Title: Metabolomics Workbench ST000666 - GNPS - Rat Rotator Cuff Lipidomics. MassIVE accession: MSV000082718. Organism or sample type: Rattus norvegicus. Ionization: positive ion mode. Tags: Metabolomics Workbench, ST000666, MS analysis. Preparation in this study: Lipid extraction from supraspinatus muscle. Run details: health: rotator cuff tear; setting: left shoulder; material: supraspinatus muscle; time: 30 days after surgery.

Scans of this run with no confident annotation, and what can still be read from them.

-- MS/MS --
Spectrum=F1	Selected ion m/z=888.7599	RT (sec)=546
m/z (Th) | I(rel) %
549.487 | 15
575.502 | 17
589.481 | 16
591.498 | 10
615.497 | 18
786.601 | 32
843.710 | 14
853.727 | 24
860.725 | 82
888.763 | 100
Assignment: Best ion formula, uncertain: C53H103NNaO7+. This ion alone may not settle the call.

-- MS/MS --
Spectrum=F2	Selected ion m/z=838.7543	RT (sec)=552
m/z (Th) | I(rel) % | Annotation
383.316 | 39 | C23H43O4+
411.348 | 46 | C25H47O4+
547.472 | 31 | 
549.488 | 19 | C35H65O4+
551.502 | 75 | C35H67O4+
565.482 | 44 | C35H65O5+
579.534 | 62 | C37H71O4+
684.614 | 100 | C41H82NO6+
761.505 | 18 | 
779.615 | 17 | 
Assignment: Best ion formula, uncertain: C51H100NO7+. This scan alone may not settle the call.

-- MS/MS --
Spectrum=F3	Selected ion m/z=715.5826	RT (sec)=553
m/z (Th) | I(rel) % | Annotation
409.334 | 1 | C25H45O4+
411.344 | 1 | C23H48NaO4+
431.314 | 1 | C25H44NaO4+
575.503 | 17 | 
605.549 | 1 | 
627.531 | 2 | C39H72NaO4+ loss of C4H8O2
701.500 | 2 | 
701.526 | 1 | 
701.607 | 16 | 
715.586 | 100 | precursor
Assignment: Likely formula C43H80O6 ([M+Na]+, ion C43H80NaO6+). This scan alone may not settle the call.

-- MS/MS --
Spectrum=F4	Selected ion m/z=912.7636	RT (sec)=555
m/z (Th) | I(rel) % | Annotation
591.498 | 14 | C37H67O5+
599.504 | 39 | C39H67O4+
601.519 | 25 | C39H69O4+
613.483 | 30 | C39H65O5+
615.498 | 53 | C39H67O5+
730.565 | 14 | C44H76NO7+
794.617 | 64 | 
877.729 | 23 | C57H97O6+ loss of H2O + NH3
895.739 | 54 | C57H99O7+ loss of NH3
896.739 | 100 | C56H98NO7+ loss of CH4
Assignment: Best ion formula, uncertain: C57H102NO7+. This scan alone may not settle the call.

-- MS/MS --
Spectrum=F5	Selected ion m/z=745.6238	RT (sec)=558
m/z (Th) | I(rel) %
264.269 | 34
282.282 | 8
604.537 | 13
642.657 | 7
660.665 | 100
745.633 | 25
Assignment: Best ion formula, uncertain: C42H86N2O6P+.

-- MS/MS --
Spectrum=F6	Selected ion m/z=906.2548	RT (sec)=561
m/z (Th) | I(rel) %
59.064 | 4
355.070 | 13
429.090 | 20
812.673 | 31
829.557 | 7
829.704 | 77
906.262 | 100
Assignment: Likely siloxane background ion.

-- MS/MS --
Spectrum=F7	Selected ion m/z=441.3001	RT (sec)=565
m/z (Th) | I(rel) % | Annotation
154.061 | 7 | 
169.086 | 6 | C9H13O3+
181.085 | 5 | C10H13O3+
182.058 | 7 | 
197.081 | 100 | C10H13O4+
231.101 | 5 | C14H15O3+
237.112 | 5 | C13H17O4+
409.272 | 7 | C27H37O3+ loss of CH4O
423.289 | 16 | C28H39O3+ loss of H2O
441.300 | 100 | precursor
Assignment: Best ion formula, uncertain: C28H41O4+.
Ranked candidates for C28H40O4 [M+H]+: CCCCCC=CCC=CCC=CCC=CCCCC1=C(C)C(=O)C(OC)=C(OC)C1=O (0.30) | not listed (0.70)

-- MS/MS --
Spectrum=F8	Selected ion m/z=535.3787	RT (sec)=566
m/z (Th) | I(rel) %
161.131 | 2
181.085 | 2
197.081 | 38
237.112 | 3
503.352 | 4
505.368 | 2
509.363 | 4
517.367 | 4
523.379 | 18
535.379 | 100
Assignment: Neutral losses: H2O to 517.367. Tentative formulas, best first: C35H51O4+ (89% of fragment height). Under C35H51O4+: main product ions: 517.367 C35H49O3+, 509.363 C33H49O4+, 505.368 C34H49O3+, 503.352 C34H47O3+, 237.112 C13H17O4+, 197.081 C10H13O4+, 181.085 C10H13O3+.

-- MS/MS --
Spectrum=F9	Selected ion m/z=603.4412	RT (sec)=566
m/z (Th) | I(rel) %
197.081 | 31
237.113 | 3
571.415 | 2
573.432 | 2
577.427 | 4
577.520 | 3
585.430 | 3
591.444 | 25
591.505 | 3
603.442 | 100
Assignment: Tentative formulas, best first: C40H59O4+ (84% of fragment height). Top candidate: [M+H]+ of C40H58O4. Under C40H59O4+: assigned ions: 585.430 C40H57O3+, 577.427 C38H57O4+, 573.432 C39H57O3+, 571.415 C39H55O3+, 237.113 C13H17O4+, 197.081 C10H13O4+.

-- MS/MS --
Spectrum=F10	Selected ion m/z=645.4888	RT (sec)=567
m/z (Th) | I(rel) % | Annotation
197.081 | 37 | C10H13O4+
237.112 | 3 | C13H17O4+
591.441 | 4 | C39H59O4+ loss of C4H6
603.441 | 33 | C40H59O4+ loss of C3H6
603.535 | 12 | 
613.464 | 2 | C42H61O3+ loss of CH4O
627.477 | 3 | C43H63O3+ loss of H2O
645.490 | 100 | precursor
Assignment: Best ion formula, uncertain: C43H65O4+.

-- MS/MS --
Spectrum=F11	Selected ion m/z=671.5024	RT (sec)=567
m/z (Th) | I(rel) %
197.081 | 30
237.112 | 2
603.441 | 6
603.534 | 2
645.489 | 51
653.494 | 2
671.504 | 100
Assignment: Neutral losses: C5H8 to 603.441. Tentative formulas, best first: C45H67O4+ (84% of fragment height). Top candidate: [M+H]+ of C45H66O4. Under C45H67O4+: fragments: 653.494 C45H65O3+, 645.489 C43H65O4+, 603.441 C40H59O4+, 237.112 C13H17O4+, 197.081 C10H13O4+.

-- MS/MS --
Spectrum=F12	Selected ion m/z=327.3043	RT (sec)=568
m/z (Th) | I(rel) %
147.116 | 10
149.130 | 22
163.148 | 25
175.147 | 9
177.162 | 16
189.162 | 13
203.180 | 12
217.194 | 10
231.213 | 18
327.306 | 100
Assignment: Best ion formula, uncertain: C24H39+.

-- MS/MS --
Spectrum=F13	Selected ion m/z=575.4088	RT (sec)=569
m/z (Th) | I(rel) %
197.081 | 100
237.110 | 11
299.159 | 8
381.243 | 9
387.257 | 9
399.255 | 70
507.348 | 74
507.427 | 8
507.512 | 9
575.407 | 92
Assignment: Neutral losses: C5H8 to 507.348.

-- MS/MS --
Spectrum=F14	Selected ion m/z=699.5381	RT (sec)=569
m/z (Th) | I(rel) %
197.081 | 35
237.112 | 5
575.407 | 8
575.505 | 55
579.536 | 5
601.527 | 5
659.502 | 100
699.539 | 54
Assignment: Likely inorganic or metal-containing ion. This scan alone may not settle the call.

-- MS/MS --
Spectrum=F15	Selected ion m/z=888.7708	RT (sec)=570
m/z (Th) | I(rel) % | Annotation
543.441 | 15 | C35H59O4+
569.459 | 11 | 
575.504 | 16 | C37H67O4+
577.517 | 12 | C37H69O4+
599.502 | 12 | C39H67O4+
615.499 | 23 | C39H67O5+
823.682 | 12 | 
840.707 | 100 | C53H94NO6+ loss of C2H8O
871.738 | 11 | C55H99O7+ loss of NH3
888.767 | 100 | precursor
Assignment: Best ion formula, uncertain: C55H102NO7+.

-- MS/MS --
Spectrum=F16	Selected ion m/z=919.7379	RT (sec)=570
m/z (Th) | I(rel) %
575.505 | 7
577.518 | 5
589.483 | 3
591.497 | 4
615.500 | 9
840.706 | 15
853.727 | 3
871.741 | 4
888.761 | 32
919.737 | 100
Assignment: Best ion formula, uncertain: C57H100NaO7+. This ion alone may not settle the call.

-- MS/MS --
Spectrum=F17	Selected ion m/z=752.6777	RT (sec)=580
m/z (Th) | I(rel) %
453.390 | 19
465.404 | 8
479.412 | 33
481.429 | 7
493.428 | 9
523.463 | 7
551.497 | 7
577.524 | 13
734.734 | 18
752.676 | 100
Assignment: Ion formula C46H90NO6+; adduct and structure open.

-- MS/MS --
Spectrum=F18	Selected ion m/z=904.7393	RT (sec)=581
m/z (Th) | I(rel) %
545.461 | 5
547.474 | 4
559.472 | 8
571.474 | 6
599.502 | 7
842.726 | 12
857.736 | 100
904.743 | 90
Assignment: Best ion formula, uncertain: C58H98NO6+.

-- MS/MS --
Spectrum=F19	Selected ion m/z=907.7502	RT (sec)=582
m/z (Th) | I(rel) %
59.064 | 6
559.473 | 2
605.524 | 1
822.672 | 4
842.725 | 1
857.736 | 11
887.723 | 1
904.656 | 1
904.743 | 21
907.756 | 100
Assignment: Best ion formula, uncertain: C57H99N2O6+. This ion alone may not settle the call.

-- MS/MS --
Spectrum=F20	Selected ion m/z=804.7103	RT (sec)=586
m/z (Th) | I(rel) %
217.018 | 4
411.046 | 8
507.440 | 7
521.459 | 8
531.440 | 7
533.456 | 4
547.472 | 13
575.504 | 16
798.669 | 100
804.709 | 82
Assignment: Best ion formula, uncertain: C50H94NO6+.

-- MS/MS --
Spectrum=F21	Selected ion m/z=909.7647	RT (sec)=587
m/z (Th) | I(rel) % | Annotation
59.063 | 8 | 
569.458 | 6 | C37H61O4+
571.474 | 41 | C37H63O4+
573.487 | 35 | 
595.467 | 9 | C34H63N2O6+
597.488 | 26 | C39H65O4+
599.505 | 19 | C39H67O4+
851.711 | 16 | C55H95O6+ loss of C2H6N2
868.740 | 26 | C55H98NO6+ loss of C2H3N
909.767 | 100 | precursor
Assignment: Best ion formula, uncertain: C57H101N2O6+. This ion alone may not settle the call.

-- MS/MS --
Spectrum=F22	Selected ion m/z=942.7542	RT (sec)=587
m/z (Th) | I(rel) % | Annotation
573.491 | 8 | 
597.489 | 20 | C39H65O4+
599.505 | 11 | C39H67O4+
621.489 | 16 | C41H65O4+
623.504 | 11 | C41H67O4+
647.504 | 2 | C43H67O4+
901.726 | 5 | C59H97O6+ loss of C2H3N
918.758 | 21 | 
925.729 | 4 | C61H97O6+ loss of NH3
942.758 | 100 | precursor
Assignment: Ion formula C61H100NO6+; adduct and structure open.

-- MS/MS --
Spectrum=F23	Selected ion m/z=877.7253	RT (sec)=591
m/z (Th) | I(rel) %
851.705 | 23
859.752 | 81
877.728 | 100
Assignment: Ion formula C57H97O6+; adduct and structure open. This scan alone may not settle the call.

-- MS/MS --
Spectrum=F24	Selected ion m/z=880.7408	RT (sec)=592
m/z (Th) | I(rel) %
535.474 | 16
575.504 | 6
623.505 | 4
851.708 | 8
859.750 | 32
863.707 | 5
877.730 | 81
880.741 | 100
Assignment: Ion formula C56H98NO6+; adduct and structure open.

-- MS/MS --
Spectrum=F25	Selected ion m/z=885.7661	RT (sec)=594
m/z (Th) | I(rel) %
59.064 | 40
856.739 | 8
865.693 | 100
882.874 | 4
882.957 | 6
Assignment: Ion formula C55H101N2O6+; adduct and structure open. This ion alone may not settle the call.

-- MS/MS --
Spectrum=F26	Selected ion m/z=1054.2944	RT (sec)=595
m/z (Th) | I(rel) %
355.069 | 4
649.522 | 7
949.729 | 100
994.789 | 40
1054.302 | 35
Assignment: Likely siloxane background ion. This scan alone may not settle the call.

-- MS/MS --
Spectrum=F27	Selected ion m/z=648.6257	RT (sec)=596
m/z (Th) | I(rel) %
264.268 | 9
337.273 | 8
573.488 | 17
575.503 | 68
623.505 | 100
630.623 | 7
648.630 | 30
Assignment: Best ion formula, uncertain: C42H82NO3+. This scan alone may not settle the call. Much of the strong signal is not assigned to this ion.

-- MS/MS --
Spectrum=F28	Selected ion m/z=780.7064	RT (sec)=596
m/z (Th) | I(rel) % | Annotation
264.270 | 11 | C18H34N+
507.441 | 20 | C32H59O4+
509.456 | 13 | C32H61O4+
521.458 | 17 | C33H61O4+
523.474 | 10 | C33H63O4+
535.475 | 15 | C34H63O4+
575.503 | 35 | 
623.505 | 65 | 
648.633 | 26 | C42H82NO3+
780.710 | 100 | precursor
Assignment: Ion formula C48H94NO6+; adduct and structure open.

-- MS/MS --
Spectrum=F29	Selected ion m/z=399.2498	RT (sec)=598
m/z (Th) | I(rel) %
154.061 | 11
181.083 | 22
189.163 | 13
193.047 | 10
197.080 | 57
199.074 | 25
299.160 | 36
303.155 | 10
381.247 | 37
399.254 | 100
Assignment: By mass alone: 154.061 C6H8N3O2+.

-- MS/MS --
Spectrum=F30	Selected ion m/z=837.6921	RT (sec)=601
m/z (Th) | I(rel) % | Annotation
521.458 | 19 | C33H61O4+
547.473 | 52 | 
549.489 | 100 | 
575.505 | 21 | 
820.739 | 21 | 
837.695 | 73 | precursor
Assignment: Best ion formula, uncertain: C52H94NaO6+.
